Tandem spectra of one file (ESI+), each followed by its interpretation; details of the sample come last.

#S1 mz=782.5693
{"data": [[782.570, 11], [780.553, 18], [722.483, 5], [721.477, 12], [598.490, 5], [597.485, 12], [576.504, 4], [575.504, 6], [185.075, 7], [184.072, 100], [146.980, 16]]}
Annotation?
Best ion formula, uncertain: C44H81NO8P+. Likely class: Glycerophospholipids. Confidence 0.70. Retention time: 11.6 min.
Peaks: m/z 782.570 precursor | m/z 576.504 C33H71NO4P+ | m/z 184.072 C5H15NO4P+

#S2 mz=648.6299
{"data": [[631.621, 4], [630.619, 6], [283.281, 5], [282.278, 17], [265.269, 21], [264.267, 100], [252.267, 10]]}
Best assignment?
Tentatively the lipid Cer 42:2;O2 (C42H81NO3, [M+H]+). Confidence 0.61. Retention time: 11.7 min.
Peaks: m/z 630.619 C42H80NO2+ loss of H2O | m/z 282.278 C18H36NO+ | m/z 264.267 C18H34N+ | m/z 252.267 C17H34N+

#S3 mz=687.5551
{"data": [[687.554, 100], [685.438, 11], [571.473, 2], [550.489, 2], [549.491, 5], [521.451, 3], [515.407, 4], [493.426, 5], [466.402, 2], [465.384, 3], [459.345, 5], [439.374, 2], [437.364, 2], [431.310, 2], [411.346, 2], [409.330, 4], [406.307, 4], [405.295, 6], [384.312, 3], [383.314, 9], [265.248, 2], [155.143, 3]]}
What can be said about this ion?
Ion formula C41H76NaO6+; adduct and structure open. Likely class: Glycerolipids. Confidence 0.99. Retention time: 12.2 min.
Peaks: m/z 687.554 precursor | m/z 549.491 C37H66NaO+ | m/z 515.407 C31H56NaO4+ | m/z 493.426 C31H57O4+ | m/z 459.345 C27H48NaO4+ | m/z 431.310 C25H44NaO4+ | m/z 411.346 C25H47O4+ | m/z 409.330 C25H45O4+ | m/z 155.143 C10H19O+

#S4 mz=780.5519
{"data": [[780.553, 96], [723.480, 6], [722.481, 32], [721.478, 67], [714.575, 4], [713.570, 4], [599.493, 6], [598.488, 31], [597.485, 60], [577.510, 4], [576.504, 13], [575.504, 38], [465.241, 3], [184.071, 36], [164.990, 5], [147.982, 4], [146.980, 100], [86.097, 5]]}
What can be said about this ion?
Likely formula C42H80NO8P ([M+Na]+, ion C42H80NNaO8P+). Likely class: Glycerophospholipids. Confidence 0.74. Retention time: 12.8 min.
Peaks: m/z 721.478 C39H71NaO8P+ loss of C3H9N | m/z 164.990 C2H7NaO5P+ | m/z 146.980 C2H5NaO4P+ | m/z 86.097 C5H12N+

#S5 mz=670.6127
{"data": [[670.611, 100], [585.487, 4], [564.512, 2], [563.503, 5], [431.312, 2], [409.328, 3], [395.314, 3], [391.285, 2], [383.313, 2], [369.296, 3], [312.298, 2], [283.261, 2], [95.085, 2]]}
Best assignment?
Ion formula C42H81NNaO3+; adduct and structure open. Another ion of the same compound would help confirm this. Retention time: 11.7 min.

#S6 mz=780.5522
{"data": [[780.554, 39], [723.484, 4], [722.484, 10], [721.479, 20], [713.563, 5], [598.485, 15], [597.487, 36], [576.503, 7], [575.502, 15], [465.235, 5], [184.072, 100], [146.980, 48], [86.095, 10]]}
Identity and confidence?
Best ion formula, uncertain: C42H80NNaO8P+. Likely class: Glycerophospholipids. Confidence 0.62. Retention time: 12.5 min.
Peaks: m/z 575.502 C37H67O4+ | m/z 465.235 C23H39NaO6P+ | m/z 146.980 C2H5NaO4P+ | m/z 86.095 C5H12N+

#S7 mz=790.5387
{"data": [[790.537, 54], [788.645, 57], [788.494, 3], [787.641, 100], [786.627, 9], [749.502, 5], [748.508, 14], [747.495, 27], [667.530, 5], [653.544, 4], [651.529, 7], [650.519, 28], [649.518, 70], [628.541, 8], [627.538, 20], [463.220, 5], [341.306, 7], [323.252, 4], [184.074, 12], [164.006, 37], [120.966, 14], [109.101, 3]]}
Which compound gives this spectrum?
Best ion formula, uncertain: C43H78NNaO8P+. Retention time: 12.0 min.

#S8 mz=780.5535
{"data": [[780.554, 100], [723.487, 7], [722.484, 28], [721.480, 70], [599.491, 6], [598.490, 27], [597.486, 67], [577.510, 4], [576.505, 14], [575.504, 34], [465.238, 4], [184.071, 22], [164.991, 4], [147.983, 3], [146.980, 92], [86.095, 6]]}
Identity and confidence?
Likely formula C42H80NO8P ([M+Na]+, ion C42H80NNaO8P+). Likely class: Glycerophospholipids. Confidence 0.74. Retention time: 13.1 min.
Peaks: m/z 146.980 C2H5NaO4P+ | m/z 86.095 C5H12N+

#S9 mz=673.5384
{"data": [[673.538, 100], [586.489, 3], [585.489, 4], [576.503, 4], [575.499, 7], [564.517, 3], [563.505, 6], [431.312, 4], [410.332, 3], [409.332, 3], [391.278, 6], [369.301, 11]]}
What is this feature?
Ion formula C40H74NaO6+; adduct and structure open. Likely class: Glycerolipids. Confidence 1.00. Retention time: 11.4 min.
Peaks: m/z 673.538 precursor | m/z 563.505 C38H68NaO+ | m/z 431.312 C25H44NaO4+ | m/z 409.332 C25H45O4+

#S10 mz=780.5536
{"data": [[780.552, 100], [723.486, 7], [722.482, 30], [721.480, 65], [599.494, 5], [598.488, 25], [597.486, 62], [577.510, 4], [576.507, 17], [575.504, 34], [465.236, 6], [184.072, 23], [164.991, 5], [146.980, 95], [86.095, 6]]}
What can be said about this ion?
Likely formula C42H80NO8P ([M+Na]+, ion C42H80NNaO8P+). Likely class: Glycerophospholipids. Confidence 0.74. Retention time: 13.0 min.
Peaks: m/z 780.552 precursor | m/z 164.991 C2H7NaO5P+ | m/z 146.980 C2H5NaO4P+ | m/z 86.095 C5H12N+

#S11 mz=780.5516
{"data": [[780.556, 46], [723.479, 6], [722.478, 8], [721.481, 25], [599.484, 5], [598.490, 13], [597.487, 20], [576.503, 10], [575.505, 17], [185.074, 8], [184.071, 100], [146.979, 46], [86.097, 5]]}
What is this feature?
Best ion formula, uncertain: C42H80NNaO8P+. Likely class: Glycerophospholipids. Confidence 0.62. Retention time: 12.5 min.
Peaks: m/z 723.479 C39H73NaO8P+ loss of C3H7N | m/z 146.979 C2H5NaO4P+ | m/z 86.097 C5H12N+

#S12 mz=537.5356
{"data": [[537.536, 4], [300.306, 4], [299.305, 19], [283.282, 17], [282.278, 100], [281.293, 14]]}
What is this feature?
[M+H]+ of C34H68N2O2; a weak lead is N-[2-(hexadecanoylamino)ethyl]hexadecanamide, CCCCCCCCCCCCCCCC(=O)NCCNC(=O)CCCCCCCCCCCCCCC or something close to it. Likely class: Fatty Acyls. Confidence 0.68. Retention time: 12.0 min.
Ranked candidates for C34H68N2O2 [M+H]+: N-[2-(hexadecanoylamino)ethyl]hexadecanamide, CCCCCCCCCCCCCCCC(=O)NCCNC(=O)CCCCCCCCCCCCCCC 0.68 | something else 0.32
Peaks: m/z 299.305 C18H39N2O+ | m/z 282.278 C18H36NO+ | m/z 281.293 C18H37N2+

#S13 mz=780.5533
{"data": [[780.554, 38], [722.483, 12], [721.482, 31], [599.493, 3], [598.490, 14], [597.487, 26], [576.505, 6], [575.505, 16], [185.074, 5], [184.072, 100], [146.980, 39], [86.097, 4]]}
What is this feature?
Best ion formula, uncertain: C42H80NNaO8P+. Likely class: Glycerophospholipids. Confidence 0.62. Retention time: 11.8 min.
Peaks: m/z 146.980 C2H5NaO4P+

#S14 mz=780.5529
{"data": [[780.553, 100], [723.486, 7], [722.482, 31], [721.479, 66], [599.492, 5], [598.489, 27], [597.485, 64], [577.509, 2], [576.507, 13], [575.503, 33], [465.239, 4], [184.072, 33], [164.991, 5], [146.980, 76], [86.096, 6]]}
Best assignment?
Best ion formula, uncertain: C44H79NO8P+. Likely class: Glycerophospholipids. Confidence 0.58. Retention time: 13.1 min.
Peaks: m/z 780.553 precursor | m/z 721.479 C41H70O8P+ loss of C3H9N | m/z 575.503 C37H67O4+ | m/z 86.096 C5H12N+

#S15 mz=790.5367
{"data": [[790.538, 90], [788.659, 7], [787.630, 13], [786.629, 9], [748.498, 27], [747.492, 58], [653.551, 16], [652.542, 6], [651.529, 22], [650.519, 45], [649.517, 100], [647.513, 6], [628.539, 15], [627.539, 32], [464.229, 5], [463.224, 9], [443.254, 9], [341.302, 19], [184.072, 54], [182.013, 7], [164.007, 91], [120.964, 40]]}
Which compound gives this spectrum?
Ion formula C43H78NNaO8P+; adduct and structure open. Likely class: Glycerophospholipids. Confidence 0.92. Retention time: 11.4 min.
Peaks: m/z 747.492 C41H73NaO8P+ loss of C2H5N | m/z 627.539 C38H76O4P+ | m/z 464.229 C19H40NNaO8P+ | m/z 341.302 C21H41O3+ | m/z 164.007 C2H8NNaO4P+

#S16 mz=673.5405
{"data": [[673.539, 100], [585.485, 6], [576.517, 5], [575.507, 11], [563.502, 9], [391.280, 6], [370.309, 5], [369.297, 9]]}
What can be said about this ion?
Best ion formula, uncertain: C40H74NaO6+. Retention time: 11.4 min.
Peaks: m/z 563.502 C36H67O4+

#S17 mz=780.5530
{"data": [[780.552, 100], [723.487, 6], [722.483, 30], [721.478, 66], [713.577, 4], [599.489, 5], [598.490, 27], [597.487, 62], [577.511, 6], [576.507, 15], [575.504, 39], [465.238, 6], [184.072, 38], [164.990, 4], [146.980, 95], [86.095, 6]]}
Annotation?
Likely formula C42H80NO8P ([M+Na]+, ion C42H80NNaO8P+). Likely class: Glycerophospholipids. Confidence 0.74. Retention time: 12.9 min.
Peaks: m/z 780.552 precursor | m/z 721.478 C39H71NaO8P+ loss of C3H9N | m/z 164.990 C2H7NaO5P+ | m/z 146.980 C2H5NaO4P+ | m/z 86.095 C5H12N+

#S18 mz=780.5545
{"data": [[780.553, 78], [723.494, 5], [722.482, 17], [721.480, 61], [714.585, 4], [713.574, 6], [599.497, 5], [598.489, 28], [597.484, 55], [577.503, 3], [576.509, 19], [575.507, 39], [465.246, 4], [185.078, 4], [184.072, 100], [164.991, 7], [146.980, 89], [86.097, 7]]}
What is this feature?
Tentatively the lipid PC 36:5 (C44H78NO8P, [M+H]+). Confidence 0.58. Retention time: 12.4 min.
Peaks: m/z 780.553 precursor | m/z 723.494 C41H72O8P+ loss of C3H7N | m/z 721.480 C41H70O8P+ loss of C3H9N | m/z 599.497 C39H67O4+ | m/z 185.078 C9H13O4+ | m/z 86.097 C5H12N+

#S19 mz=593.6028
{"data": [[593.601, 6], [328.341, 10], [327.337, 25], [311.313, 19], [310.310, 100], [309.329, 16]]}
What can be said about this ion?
Likely CCCCCCCCCCCCCCCCCC(=O)NCCNC(=O)CCCCCCCCCCCCCCCCC or a close isomer (C38H76N2O2, [M+H]+). Likely class: Fatty Acyls. Confidence 0.75. Retention time: 11.9 min.
Ranked candidates for C38H76N2O2 [M+H]+: CCCCCCCCCCCCCCCCCC(=O)NCCNC(=O)CCCCCCCCCCCCCCCCC 0.75 | something else 0.25
Peaks: m/z 327.337 C20H43N2O+ | m/z 310.310 C20H40NO+

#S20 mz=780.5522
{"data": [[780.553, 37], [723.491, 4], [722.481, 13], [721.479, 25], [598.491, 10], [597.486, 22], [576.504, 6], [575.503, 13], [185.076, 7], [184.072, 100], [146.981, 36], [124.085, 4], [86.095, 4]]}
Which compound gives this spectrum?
Best ion formula, uncertain: C42H80NNaO8P+. Likely class: Glycerophospholipids. Confidence 0.62. Retention time: 11.8 min.
Peaks: m/z 780.553 precursor | m/z 721.479 C39H71NaO8P+ loss of C3H9N | m/z 575.503 C37H67O4+ | m/z 146.981 C2H5NaO4P+ | m/z 86.095 C5H12N+

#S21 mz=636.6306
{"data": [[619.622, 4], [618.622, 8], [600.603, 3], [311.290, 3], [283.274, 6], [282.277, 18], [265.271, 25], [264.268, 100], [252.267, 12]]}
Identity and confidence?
Tentatively the lipid Cer 41:1;O2 (C41H81NO3, [M+H]+). This scan alone may not settle the call. Confidence 0.67. Retention time: 12.8 min.
Peaks: m/z 282.277 C18H36NO+ | m/z 264.268 C18H34N+ | m/z 252.267 C17H34N+

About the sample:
Source given for the study: food metagenome
Acquired on: maXis
Sample metadata: extract: ethanol-water (19:1); material: stock cube classic Knorr; method: C18 reverse phase UHPLC, maXis Impact HD, ESI positive, LC-MS/MS; food source: plant
Title: GFOP - Food - Italy - Italy plate1
